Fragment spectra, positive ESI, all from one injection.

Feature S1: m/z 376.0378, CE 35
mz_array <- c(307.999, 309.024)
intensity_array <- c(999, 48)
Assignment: Likely Prochloraz, CCCN(CCOc1c(Cl)cc(Cl)cc1Cl)C(=O)n1ccnc1 (C15H16Cl3N3O2, [M+H]+). A better scan would help confirm this. Retention 21.5 min.
Peak formulas, by exact mass: 307.999 C12H13Cl3NO2+ (*C(=O)N(CCC)CCOc1c(Cl)cc(Cl)cc1Cl)
Structure candidates for C15H16Cl3N3O2 [M+H]+, most likely first: 80% Prochloraz, CCCN(CCOc1c(Cl)cc(Cl)cc1Cl)C(=O)n1ccnc1; 20% none of these

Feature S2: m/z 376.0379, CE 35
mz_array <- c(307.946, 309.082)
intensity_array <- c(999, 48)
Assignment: Ion formula probably C15H17Cl3N3O2+. A better scan would help confirm this. Some main peaks are unassigned, so the spectrum may be mixed. Retention 21.5 min.

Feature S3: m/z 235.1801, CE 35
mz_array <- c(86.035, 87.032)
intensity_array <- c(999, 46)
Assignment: Ion formula probably C14H23N2O+. Some main peaks are unassigned, so the spectrum may be mixed. Retention 21.5 min.

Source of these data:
Study organism: Cucurbita maxima
Mass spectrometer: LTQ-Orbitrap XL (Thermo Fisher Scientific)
Sample metadata: tissue: fruit; organism: Cucurbita maxima; isolate: KDRI2022_SE67_CM0001; treatment: raw
Title: LC-MS analysis of boiled squash
